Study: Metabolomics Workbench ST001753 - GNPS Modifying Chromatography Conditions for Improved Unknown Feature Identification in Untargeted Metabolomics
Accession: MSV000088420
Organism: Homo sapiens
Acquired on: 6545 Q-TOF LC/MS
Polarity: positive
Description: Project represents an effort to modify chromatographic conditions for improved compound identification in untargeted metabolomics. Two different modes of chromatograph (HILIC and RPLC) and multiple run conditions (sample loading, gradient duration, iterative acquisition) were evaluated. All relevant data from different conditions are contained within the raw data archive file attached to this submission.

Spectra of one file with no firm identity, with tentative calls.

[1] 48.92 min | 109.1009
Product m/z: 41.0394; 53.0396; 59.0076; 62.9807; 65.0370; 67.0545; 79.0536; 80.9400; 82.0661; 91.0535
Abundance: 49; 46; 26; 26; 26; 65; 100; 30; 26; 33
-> Best ion formula, uncertain: C8H13+. The call may need more than this one scan.

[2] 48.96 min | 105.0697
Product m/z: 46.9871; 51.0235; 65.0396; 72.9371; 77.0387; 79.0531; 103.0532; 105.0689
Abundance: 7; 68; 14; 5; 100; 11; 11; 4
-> Best ion formula, uncertain: C8H9+. The call may need more than this one scan. Estimated probability 0.58.
Peaks: 105.0689: C8H9+ (precursor) | 79.0531: C6H7+ | 77.0387: C6H5+ | 51.0235: C4H3+

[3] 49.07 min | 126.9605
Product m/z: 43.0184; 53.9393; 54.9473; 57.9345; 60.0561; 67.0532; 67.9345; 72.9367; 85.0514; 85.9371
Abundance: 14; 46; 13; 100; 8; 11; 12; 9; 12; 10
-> Reads as inorganic or metal-containing ion. Estimated probability 0.80.

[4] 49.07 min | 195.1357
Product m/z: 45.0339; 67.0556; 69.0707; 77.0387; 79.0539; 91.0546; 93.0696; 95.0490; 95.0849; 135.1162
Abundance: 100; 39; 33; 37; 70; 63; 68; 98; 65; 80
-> Best ion formula, uncertain: C10H20NaO2+. Estimated probability 0.69.
Peaks: 135.1162: C10H15+ | 95.0849: C7H11+ | 93.0696: C7H9+ | 79.0539: C6H7+ | 69.0707: C5H9+ | 45.0339: C2H5O+
Ranked candidates for C10H20O2 [M+Na]+: 0.18 Capric acid, CCCCCCCCCC(=O)O | 0.03 4-ethyl-5-methyl-2-(2-methylpropyl)-1,3-dioxolane, CCC1OC(CC(C)C)OC1C | 0.79 none of these

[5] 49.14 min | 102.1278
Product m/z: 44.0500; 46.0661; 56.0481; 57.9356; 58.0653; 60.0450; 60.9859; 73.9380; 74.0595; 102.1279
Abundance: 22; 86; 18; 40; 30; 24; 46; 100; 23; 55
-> Best ion formula, uncertain: C6H16N+. The call may need more than this one scan. Much of the strong signal is not assigned to this ion.

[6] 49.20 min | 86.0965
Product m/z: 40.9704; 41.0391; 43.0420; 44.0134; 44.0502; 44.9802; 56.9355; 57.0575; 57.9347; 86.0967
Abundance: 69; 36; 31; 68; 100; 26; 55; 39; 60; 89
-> Best ion formula, uncertain: C5H12N+. The call may need more than this one scan.

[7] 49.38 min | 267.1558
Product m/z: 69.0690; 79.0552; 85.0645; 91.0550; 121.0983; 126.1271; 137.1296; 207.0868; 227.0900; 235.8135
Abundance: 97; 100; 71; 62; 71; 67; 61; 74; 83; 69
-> Losses from the precursor: C6H10O4 to 121.0983. Small ions: 126.1271 C8H16N+, 85.0645 C5H9O+.

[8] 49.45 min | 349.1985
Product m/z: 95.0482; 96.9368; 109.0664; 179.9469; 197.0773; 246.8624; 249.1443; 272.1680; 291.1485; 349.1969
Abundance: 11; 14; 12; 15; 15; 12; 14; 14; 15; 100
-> Best ion formula, uncertain: C18H30NaO5+. This scan alone may not settle the call.

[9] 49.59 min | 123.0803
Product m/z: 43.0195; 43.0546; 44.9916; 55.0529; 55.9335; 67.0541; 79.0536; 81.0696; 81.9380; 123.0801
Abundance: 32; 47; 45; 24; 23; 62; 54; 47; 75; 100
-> Ion C8H11O+, likely [M+H]+ of C8H10O; structure open.

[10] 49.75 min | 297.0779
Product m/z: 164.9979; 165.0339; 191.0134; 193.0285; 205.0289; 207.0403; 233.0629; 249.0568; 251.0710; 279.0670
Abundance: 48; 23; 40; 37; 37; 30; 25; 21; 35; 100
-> Losses from the precursor: H2O to 279.0670, CH2O2 to 251.0710.

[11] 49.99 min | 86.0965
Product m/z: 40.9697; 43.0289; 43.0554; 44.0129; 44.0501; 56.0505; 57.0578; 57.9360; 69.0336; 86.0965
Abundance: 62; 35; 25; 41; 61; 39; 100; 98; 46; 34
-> Best ion formula, uncertain: C5H12N+. The call may need more than this one scan.

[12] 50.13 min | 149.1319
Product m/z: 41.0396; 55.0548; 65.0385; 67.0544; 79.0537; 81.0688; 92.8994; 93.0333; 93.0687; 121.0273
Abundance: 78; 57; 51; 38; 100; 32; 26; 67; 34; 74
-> Best ion formula, uncertain: C11H17+. This scan alone may not settle the call.

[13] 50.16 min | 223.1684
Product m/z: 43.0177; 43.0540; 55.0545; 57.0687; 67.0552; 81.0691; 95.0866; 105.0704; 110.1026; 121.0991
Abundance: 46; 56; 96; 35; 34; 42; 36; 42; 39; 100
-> Small ions: 55.0545 C4H7+, 43.0540 C3H7+, 43.0177 C2H3O+.

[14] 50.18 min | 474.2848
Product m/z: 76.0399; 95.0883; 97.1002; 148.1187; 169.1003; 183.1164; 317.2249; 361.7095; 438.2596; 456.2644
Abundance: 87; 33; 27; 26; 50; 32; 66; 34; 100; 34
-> Best ion formula, uncertain: C27H40NO6+.

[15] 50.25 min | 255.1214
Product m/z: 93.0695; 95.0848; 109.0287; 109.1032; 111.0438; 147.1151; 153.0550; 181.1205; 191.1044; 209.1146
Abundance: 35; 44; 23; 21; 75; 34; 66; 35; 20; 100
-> Losses from the precursor: CH2O2 to 209.1146, CH2O2 + H2O to 191.1044, C2H2O3 to 181.1205, C6H10O5 to 93.0695. Small ions: 111.0438 C6H7O2+, 109.0287 C6H5O2+, 93.0695 C7H9+.

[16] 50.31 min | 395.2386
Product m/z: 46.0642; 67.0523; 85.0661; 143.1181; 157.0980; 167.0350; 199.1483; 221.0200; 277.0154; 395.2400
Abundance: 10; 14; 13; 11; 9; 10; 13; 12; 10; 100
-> Small ions: 143.1181 C7H15N2O+.

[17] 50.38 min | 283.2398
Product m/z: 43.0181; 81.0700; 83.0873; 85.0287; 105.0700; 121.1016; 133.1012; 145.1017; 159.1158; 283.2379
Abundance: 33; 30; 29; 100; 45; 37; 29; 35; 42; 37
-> Small ions: 133.1012 C10H13+, 105.0700 C8H9+, 85.0287 C4H5O2+, 81.0700 C6H9+, 43.0181 C2H3O+.

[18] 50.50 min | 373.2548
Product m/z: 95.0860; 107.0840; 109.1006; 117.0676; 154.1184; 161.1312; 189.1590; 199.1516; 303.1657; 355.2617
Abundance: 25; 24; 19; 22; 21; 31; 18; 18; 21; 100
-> Small ions: 109.1006 C8H13+.

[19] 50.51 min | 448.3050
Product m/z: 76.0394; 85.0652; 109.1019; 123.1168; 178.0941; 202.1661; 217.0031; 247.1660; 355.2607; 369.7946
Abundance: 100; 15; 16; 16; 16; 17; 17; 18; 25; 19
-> Small ions: 123.1168 C9H15+, 76.0394 C2H6NO2+.

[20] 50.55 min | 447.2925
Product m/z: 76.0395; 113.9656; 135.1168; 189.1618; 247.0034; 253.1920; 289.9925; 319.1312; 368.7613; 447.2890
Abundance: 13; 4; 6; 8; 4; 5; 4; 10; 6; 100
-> Small ions: 135.1168 C10H15+, 76.0395 C2H6NO2+.

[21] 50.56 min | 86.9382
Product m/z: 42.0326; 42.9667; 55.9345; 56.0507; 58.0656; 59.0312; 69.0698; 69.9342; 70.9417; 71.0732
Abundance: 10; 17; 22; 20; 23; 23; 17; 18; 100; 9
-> No confident match or formula.

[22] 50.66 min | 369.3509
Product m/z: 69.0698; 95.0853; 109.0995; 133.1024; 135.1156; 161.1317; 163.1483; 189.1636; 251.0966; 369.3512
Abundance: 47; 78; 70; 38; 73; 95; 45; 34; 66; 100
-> Best ion formula, uncertain: C27H45+.

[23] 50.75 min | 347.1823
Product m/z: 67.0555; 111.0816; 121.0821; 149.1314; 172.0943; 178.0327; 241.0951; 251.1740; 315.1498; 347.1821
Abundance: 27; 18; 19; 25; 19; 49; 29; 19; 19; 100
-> Not annotated.

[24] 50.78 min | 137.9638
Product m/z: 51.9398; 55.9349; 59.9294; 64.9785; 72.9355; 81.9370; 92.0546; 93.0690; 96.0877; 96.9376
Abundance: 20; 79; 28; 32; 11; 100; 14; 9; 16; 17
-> Reads as inorganic or metal-containing ion. Estimated probability 0.80.

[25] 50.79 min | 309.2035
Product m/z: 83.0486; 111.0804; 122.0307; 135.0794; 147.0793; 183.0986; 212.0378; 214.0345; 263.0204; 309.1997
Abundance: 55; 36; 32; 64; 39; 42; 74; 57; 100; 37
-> Small ions: 111.0804 C7H11O+, 83.0486 C5H7O+.

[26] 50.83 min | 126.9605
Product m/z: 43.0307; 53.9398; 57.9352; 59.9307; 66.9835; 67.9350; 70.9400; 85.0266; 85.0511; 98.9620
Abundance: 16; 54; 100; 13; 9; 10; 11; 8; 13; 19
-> Reads as inorganic or metal-containing ion. Estimated probability 0.80.

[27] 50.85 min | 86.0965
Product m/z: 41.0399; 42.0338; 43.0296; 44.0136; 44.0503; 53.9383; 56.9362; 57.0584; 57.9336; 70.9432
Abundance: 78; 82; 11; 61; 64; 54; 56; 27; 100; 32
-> Ion C5H12N+, likely [M+H]+ of C5H11N; structure open.

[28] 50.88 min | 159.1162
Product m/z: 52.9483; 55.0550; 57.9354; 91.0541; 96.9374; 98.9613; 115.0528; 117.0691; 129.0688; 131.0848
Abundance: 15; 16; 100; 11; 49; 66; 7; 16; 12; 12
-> Losses from the precursor: C2H4 to 131.0848, C3H6 to 117.0691, C5H8 to 91.0541. Small ions: 91.0541 C7H7+.

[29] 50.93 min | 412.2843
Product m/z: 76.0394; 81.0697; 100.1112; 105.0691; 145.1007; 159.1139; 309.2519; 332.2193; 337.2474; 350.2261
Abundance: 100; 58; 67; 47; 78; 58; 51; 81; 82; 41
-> Small ions: 145.1007 C11H13+, 81.0697 C6H9+, 76.0394 C2H6NO2+.

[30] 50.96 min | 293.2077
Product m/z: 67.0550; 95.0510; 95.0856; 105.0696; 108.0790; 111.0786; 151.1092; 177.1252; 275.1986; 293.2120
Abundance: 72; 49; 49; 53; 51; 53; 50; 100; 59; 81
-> Small ions: 95.0856 C7H11+.
